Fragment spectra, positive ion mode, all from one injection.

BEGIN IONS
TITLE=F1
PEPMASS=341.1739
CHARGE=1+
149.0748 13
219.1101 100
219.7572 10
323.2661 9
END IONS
The ion is C21H25O4+. This scan alone may not settle the call. Much of the strong signal is not assigned to this ion. It comes off at 11.7 min.

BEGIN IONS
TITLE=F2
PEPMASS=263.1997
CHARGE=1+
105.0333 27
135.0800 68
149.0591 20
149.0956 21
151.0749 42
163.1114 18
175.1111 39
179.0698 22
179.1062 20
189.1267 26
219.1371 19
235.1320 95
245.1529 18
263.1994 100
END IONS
Ion formula probably C17H27O2+. (p = 0.89). It comes off at 11.8 min.
Assigned peaks: 105.0333 C7H5O+; 135.0800 C9H11O+; 149.0591 C9H9O2+; 149.0956 C10H13O+; 151.0749 C9H11O2+; 163.1114 C11H15O+; 175.1111 C12H15O+ (loss of C5H12O); 179.1062 C11H15O2+ (loss of C6H12); 189.1267 C13H17O+ (loss of C4H10O); 219.1371 C14H19O2+ (loss of C3H8); 263.1994 C17H27O2+ precursor

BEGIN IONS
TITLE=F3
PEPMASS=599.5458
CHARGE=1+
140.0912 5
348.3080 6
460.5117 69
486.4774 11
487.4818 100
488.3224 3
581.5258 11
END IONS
Likely formula C35H66N8 ([M+H]+, ion C35H67N8+). This scan alone may not settle the call. (p = 0.77). It comes off at 11.8 min.
Candidates for C35H66N8 [M+H]+, with the chance of each: CC(C)(C)CC(C)(C)Nc1nc2nc(n1)N(C1CC(C)(C)NC(C)(C)C1)CCCCCCN2C1CC(C)(C)NC(C)(C)C1, p=0.20; Cc1nc(NC2CCCCC2)nc(N(CCCCCCN(C)C2CC(C)(C)NC(C)(C)C2)C2CC(C)(C)NC(C)(C)C2)n1, p=0.05; none of these, p=0.75
Assigned peaks: 486.4774 C32H60N3+; 487.4818 C32H61N3+•

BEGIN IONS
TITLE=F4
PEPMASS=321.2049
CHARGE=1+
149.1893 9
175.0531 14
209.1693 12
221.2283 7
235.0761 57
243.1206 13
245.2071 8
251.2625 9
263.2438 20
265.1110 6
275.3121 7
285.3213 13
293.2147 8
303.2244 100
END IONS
Ion formula probably C19H29O4+. This scan alone may not settle the call. Much of the strong signal is not assigned to this ion. It comes off at 11.8 min.

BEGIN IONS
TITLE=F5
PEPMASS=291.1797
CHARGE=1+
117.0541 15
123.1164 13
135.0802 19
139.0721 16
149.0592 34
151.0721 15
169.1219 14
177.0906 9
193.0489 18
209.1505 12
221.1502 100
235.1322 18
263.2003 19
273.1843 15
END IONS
Small ions: 123.1164 C9H15+, 117.0541 C5H9O3+. It comes off at 12.1 min.

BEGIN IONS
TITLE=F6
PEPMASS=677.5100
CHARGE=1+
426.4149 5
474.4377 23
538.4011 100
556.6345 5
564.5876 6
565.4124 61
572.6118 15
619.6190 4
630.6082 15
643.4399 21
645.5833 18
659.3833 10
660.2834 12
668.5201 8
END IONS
Ion formula probably C37H74O8P+. This scan alone may not settle the call. Much of the strong signal is not assigned to this ion. It comes off at 12.2 min.

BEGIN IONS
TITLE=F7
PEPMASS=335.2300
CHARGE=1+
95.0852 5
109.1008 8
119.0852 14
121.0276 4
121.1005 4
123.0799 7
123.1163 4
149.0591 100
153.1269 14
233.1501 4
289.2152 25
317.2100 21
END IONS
Small ions: 119.0852 C9H11+, 109.1008 C8H13+, 95.0852 C7H11+. Ranked ion formulas (unconfirmed): C19H31N2O3+ (score 0.19, explains 82%). It comes off at 12.2 min.

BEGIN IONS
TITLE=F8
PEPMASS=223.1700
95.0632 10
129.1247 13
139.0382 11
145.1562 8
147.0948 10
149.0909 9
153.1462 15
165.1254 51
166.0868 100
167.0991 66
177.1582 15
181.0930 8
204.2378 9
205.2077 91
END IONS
Ion formula probably C14H23O2+. This scan alone may not settle the call. Much of the strong signal is not assigned to this ion. It comes off at 12.3 min.

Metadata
Organism or sample type: Homo sapiens
MS platform: LTQ Orbitrap Velos
Preparation in this study: MPLEx chloroform/methanol extraction of cell monolayers; lipid (organic) phase analysed by LC-MS/MS on an LTQ Orbitrap Velos, positive mode, HSS T3 column.
Method: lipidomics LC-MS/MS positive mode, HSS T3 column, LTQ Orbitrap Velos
Time: 48 h
Treatment: mock infection
Material: primary human airway epithelial cells
Dataset: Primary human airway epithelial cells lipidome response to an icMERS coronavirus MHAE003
